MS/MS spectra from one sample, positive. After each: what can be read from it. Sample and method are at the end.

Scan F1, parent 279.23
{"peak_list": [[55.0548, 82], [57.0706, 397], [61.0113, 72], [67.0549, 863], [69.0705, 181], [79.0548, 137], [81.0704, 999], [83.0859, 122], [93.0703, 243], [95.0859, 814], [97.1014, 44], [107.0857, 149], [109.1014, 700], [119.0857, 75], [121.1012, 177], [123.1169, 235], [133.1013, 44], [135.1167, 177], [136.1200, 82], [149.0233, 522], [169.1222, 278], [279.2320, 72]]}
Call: Fragments with one fitting formula: 169.1222 C10H17O2+, 123.1169 C9H15+, 119.0857 C9H11+, 107.0857 C8H11+, 83.0859 C6H11+, 79.0548 C6H7+, 69.0705 C5H9+, 67.0549 C5H7+, 55.0548 C4H7+. Eluted at 6.2 min.

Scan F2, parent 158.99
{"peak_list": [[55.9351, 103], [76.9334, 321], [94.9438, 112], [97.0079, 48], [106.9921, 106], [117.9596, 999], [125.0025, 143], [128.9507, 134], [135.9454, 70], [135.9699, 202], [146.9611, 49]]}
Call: Likely inorganic or metal-containing ion. Confidence 0.80. Eluted at 6.3 min.

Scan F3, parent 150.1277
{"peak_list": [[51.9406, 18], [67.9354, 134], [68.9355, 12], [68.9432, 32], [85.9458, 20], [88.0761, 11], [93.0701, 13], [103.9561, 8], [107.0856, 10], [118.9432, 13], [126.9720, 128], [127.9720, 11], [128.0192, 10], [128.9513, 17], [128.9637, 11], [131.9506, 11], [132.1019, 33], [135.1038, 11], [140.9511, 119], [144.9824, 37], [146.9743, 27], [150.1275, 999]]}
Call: Fragments with one fitting formula: 107.0856 C8H11+, 93.0701 C7H9+. Eluted at 6.2 min.

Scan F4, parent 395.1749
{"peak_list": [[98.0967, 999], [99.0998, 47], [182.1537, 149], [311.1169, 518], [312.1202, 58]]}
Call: Fragments with one fitting formula: 98.0967 C6H12N+. Eluted at 6.2 min.

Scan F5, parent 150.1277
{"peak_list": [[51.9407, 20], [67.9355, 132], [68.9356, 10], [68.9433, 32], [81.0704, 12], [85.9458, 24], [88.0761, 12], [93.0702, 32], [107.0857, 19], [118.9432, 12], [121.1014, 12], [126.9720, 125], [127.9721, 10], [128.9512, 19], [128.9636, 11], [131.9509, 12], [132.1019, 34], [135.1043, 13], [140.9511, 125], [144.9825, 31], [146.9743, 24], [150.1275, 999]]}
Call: Fragments with one fitting formula: 107.0857 C8H11+, 93.0702 C7H9+, 81.0704 C6H9+. Eluted at 6.3 min.

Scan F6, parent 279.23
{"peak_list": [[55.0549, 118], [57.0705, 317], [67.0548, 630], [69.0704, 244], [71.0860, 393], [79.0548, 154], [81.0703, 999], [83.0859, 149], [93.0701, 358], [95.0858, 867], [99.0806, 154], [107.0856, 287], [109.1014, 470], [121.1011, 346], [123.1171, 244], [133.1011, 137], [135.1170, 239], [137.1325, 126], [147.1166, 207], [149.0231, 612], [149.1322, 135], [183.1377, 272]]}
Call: Fragments with one fitting formula: 149.1322 C11H17+, 147.1166 C11H15+, 137.1325 C10H17+, 107.0856 C8H11+, 99.0806 C6H11O+, 83.0859 C6H11+, 79.0548 C6H7+, 71.0860 C5H11+, 69.0704 C5H9+, 67.0548 C5H7+, 57.0705 C4H9+. Eluted at 6.3 min.

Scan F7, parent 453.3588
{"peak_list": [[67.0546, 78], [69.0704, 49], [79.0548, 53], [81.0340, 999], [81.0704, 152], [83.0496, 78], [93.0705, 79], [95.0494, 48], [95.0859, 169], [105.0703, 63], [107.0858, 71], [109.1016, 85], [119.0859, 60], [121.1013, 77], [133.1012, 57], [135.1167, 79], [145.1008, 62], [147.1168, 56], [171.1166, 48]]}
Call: Fragments with one fitting formula: 147.1168 C11H15+, 145.1008 C11H13+, 119.0859 C9H11+, 109.1016 C8H13+, 107.0858 C8H11+, 105.0703 C8H9+, 95.0859 C7H11+, 93.0705 C7H9+, 83.0496 C5H7O+, 81.0704 C6H9+, 81.0340 C5H5O+, 79.0548 C6H7+, 67.0546 C5H7+. Eluted at 6.3 min.

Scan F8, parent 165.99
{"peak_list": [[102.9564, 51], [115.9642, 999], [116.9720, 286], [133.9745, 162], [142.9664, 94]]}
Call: Likely inorganic or metal-containing ion. Confidence 0.80. Eluted at 6.2 min.

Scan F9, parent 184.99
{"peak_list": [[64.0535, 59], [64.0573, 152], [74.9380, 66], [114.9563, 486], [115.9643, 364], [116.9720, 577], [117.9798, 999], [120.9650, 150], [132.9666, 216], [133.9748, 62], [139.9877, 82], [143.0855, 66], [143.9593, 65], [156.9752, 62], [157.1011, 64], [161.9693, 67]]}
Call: Likely inorganic or metal-containing ion. Confidence 0.80. Eluted at 6.3 min.

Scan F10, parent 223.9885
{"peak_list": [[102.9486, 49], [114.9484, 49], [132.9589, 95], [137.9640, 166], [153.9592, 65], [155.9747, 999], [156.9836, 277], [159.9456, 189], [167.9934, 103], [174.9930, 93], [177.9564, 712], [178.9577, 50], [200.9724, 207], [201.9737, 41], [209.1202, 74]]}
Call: Likely inorganic or metal-containing ion. Confidence 0.80. Eluted at 6.2 min.

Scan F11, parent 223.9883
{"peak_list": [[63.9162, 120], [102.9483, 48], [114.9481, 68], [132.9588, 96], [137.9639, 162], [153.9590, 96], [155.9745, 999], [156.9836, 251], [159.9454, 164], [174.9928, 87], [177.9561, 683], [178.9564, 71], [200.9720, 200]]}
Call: Likely inorganic or metal-containing ion. Confidence 0.80. Eluted at 6.3 min.

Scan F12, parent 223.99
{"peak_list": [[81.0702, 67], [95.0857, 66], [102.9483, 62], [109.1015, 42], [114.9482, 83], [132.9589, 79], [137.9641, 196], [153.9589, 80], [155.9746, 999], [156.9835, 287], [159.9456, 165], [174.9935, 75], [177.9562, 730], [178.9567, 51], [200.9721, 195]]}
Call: Likely inorganic or metal-containing ion. Confidence 0.80. Eluted at 6.3 min.

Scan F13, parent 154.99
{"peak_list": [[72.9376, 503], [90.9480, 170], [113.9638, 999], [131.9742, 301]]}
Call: Likely inorganic or metal-containing ion. Confidence 0.80. Eluted at 6.3 min.

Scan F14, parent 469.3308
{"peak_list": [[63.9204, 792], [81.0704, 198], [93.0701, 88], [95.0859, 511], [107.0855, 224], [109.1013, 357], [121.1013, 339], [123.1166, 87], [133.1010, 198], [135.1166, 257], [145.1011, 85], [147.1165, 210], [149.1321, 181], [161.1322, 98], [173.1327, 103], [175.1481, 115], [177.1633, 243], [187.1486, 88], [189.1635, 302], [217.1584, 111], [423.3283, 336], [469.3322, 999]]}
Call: Fragments with one fitting formula: 173.1327 C13H17+, 161.1322 C12H17+, 149.1321 C11H17+, 147.1165 C11H15+, 145.1011 C11H13+, 123.1166 C9H15+, 109.1013 C8H13+, 107.0855 C8H11+, 95.0859 C7H11+, 93.0701 C7H9+, 81.0704 C6H9+. Eluted at 6.2 min.

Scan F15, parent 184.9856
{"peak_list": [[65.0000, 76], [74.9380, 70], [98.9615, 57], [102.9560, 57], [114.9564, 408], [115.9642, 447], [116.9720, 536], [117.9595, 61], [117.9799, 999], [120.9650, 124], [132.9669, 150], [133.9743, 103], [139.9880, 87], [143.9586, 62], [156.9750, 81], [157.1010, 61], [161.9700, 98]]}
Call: Likely inorganic or metal-containing ion. Confidence 0.80. Eluted at 6.3 min.

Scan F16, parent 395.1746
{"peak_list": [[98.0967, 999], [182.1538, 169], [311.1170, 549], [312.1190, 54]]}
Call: Fragments with one fitting formula: 98.0967 C6H12N+. Eluted at 6.3 min.

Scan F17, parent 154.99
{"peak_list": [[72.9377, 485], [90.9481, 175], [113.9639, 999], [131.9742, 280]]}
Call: Likely inorganic or metal-containing ion. Confidence 0.80. Eluted at 6.2 min.

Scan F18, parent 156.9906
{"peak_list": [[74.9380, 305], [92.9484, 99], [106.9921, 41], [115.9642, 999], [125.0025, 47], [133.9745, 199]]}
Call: Likely inorganic or metal-containing ion. Confidence 0.80. Eluted at 6.3 min.

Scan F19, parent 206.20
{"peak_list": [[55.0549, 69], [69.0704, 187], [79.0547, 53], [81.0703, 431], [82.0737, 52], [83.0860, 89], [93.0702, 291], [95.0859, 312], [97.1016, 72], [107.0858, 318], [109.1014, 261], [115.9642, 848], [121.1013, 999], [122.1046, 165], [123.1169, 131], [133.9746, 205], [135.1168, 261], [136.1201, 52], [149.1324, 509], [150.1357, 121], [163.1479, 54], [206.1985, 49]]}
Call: No confident match or formula. Eluted at 6.3 min.

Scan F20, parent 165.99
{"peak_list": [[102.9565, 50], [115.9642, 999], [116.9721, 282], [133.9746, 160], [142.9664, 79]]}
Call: Likely inorganic or metal-containing ion. Confidence 0.80. Eluted at 6.3 min.

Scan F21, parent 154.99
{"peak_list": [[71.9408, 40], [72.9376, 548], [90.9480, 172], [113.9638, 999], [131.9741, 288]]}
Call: Likely inorganic or metal-containing ion. Confidence 0.80. Eluted at 6.3 min.

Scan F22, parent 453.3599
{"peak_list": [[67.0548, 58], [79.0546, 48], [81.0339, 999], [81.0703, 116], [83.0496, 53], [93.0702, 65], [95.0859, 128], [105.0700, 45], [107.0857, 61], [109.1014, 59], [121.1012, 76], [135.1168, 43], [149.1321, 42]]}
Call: Fragments with one fitting formula: 109.1014 C8H13+, 107.0857 C8H11+, 95.0859 C7H11+, 93.0702 C7H9+, 83.0496 C5H7O+, 81.0703 C6H9+, 81.0339 C5H5O+, 67.0548 C5H7+. Eluted at 6.2 min.

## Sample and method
Sample origin: Euphorbiaceae
Mass spectrometer: Q-Exactive Plus
Study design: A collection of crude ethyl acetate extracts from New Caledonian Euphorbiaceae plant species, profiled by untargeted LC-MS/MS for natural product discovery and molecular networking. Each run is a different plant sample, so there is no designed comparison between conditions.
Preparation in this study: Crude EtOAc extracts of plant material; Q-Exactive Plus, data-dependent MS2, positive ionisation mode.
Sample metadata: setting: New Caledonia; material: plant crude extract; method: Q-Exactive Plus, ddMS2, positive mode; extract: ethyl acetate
Dataset: New Caledonian Euphorbiaceae part1
Tags: euphorbiaceae, new-caledonia
MassIVE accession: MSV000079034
